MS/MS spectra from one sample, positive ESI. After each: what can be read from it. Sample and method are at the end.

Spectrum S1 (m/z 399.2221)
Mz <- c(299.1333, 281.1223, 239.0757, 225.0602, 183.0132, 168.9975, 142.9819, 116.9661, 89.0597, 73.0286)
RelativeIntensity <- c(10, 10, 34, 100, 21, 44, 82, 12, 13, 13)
annotation <- c("C11H23O9+ (C6H12O lost)", "C11H21O8+ (C6H14O2 lost)", "C8H15O8+ (C9H20O2 lost)", "C7H13O8+ (C10H22O2 lost)", "C4H7O8+", "C3H5O8+", "CH3O8+", NA, "C4H9O2+", "C3H5O2+")
Interpretation: Ion C17H35O10+, likely [M+H]+ of C17H34O10; structure open. A better scan would help confirm this. Estimated probability 0.83. Observed at 64 s.
Structure candidates for C17H34O10 [M+H]+, most likely first: O=COCCOCCOCCOCCOCCOCCOCCOCCO (in silico), p=0.13 | O=C(O)CCOCCOCCOCCOCCOCCOCCOCCO, p=0.12 | other, p=0.75

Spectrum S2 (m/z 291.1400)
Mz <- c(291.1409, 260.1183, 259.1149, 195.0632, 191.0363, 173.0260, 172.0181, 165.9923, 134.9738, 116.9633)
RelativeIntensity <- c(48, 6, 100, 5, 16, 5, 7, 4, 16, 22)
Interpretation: Probably not a sample metabolite as such: iron adduct ion, FeC16H27O+. Estimated probability 0.69. Observed at 67 s.

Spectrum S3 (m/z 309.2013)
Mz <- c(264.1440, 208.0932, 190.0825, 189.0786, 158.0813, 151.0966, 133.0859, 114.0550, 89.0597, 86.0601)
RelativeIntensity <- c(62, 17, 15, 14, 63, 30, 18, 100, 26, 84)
annotation <- c("C11H22NO6+ (C2H7N lost)", NA, NA, NA, "C7H12NO3+ (C6H17NO3 lost)", "C6H15O4+ (C7H14N2O2 lost)", "C6H13O3+ (C7H16N2O3 lost)", "C5H8NO2+ (C8H21NO4 lost)", "C4H9O2+", "C4H8NO+")
Interpretation: Tentative composition C13H29N2O6+. Estimated probability 0.68. Observed at 68 s.

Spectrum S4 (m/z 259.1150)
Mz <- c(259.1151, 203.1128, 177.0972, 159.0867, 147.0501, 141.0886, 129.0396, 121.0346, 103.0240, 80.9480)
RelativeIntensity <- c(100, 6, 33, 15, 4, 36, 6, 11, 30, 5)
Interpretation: Ion formula C10H20NaO6+; adduct and structure open. Another ion of the same compound would help confirm this. Observed at 68 s.

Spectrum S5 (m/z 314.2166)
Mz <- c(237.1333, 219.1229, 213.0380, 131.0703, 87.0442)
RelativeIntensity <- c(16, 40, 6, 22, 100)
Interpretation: By mass alone: 87.0442 C4H7O2+. Formula: undetermined. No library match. Observed at 69 s.

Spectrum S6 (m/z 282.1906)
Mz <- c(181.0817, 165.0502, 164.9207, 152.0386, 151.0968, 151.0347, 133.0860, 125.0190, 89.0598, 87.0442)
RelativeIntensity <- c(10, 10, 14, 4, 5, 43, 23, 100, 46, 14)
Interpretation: Tentative composition C12H28NO6+. Much of the strong signal is not assigned to this ion. Observed at 69 s.

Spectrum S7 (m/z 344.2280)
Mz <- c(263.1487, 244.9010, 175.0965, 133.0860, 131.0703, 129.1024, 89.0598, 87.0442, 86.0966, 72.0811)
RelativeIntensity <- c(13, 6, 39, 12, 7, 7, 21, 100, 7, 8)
annotation <- c("C12H23O6+ (C2H11NO2 lost)", NA, "C8H15O4+ (C6H19NO4 lost)", "C6H13O3+ (piece *CCOCCOCCO)", "C6H11O3+", NA, "C4H9O2+ (piece *CCOCCO)", "C4H7O2+", NA, NA)
Interpretation: Likely heptaethylene glycol, OCCOCCOCCOCCOCCOCCOCCO (C14H30O8, [M+NH4]+). Class: Organooxygen compounds. Estimated probability 0.83. Observed at 69 s.
Structure candidates for C14H30O8 [M+NH4]+, most likely first: heptaethylene glycol, OCCOCCOCCOCCOCCOCCOCCO, p=0.83 | other, p=0.17

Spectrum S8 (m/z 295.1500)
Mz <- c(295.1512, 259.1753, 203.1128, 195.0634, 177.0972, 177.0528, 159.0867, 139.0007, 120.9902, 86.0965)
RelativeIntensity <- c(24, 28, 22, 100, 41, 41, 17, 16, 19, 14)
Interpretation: By mass alone: 86.0965 C5H12N+. Formula: undetermined. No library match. Observed at 70 s.

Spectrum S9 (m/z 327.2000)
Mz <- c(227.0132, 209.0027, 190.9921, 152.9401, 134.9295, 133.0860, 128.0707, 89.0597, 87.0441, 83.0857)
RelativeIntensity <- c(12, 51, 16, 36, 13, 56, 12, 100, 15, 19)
annotation <- c(NA, NA, NA, NA, NA, "C6H13O3+ (C8H18O5 lost)", NA, "C4H9O2+", "C4H7O2+", "C6H11+")
Interpretation: Tentatively heptaethylene glycol, OCCOCCOCCOCCOCCOCCOCCO (C14H30O8, [M+H]+). Estimated probability 0.58. Observed at 71 s.
Structure candidates for C14H30O8 [M+H]+, most likely first: heptaethylene glycol, OCCOCCOCCOCCOCCOCCOCCO, p=0.58 | other, p=0.42

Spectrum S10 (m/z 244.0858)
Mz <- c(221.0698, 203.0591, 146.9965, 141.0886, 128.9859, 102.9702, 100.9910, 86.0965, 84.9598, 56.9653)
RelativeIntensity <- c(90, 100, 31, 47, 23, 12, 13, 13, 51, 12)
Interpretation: Probably not a sample metabolite as such: calcium adduct ion, CaC9H18NO4+. Estimated probability 0.80. Observed at 72 s.

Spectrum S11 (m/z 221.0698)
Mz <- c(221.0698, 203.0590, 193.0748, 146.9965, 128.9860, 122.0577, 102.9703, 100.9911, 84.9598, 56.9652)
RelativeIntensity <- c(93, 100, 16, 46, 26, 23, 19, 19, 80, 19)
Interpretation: Probably not a sample metabolite as such: calcium adduct ion, CaC7H17O5+. Estimated probability 0.74. Observed at 72 s.

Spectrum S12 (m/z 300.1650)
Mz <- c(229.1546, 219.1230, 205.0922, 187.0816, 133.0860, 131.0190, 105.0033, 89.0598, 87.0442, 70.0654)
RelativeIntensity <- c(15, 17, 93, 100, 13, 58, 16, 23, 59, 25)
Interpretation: Tentative composition C11H26NO8+. A better scan would help confirm this. Observed at 72 s.

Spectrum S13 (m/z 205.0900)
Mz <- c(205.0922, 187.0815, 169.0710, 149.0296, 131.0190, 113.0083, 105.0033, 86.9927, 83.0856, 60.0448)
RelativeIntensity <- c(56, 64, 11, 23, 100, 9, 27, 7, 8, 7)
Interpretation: Tentative composition C8H14NO5+. The selected precursor is its M+1 isotope peak. Observed at 75 s.

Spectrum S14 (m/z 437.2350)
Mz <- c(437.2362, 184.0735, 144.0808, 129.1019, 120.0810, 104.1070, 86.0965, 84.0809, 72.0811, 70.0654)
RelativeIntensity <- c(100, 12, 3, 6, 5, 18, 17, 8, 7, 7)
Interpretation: By mass alone: 144.0808 C10H10N+, 120.0810 C8H10N+, 104.1070 C5H14NO+, 86.0965 C5H12N+, 84.0809 C5H10N+, 72.0811 C4H10N+, 70.0654 C4H8N+. Possible markers: 120.0810 (phenylalanine immonium), 104.1070 (choline), 84.0809 (lysine or pipecolate immonium). Formula: undetermined. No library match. Observed at 75 s.

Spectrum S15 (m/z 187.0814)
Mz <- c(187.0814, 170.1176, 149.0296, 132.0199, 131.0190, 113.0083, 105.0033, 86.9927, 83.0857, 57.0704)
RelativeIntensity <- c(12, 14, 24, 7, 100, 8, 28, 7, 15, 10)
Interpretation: Mass differences fit C4H8 to 131.0190. Formula: undetermined. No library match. Observed at 75 s.

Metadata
Source given for the study: environmental samples
Mass spectrometer: Q Exactive
Study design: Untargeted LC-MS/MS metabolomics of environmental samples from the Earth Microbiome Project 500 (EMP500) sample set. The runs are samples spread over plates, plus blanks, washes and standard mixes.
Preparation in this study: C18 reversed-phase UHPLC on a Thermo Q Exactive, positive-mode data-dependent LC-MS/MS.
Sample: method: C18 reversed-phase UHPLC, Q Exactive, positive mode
Project: EMP 500 Metabolomics
Accession: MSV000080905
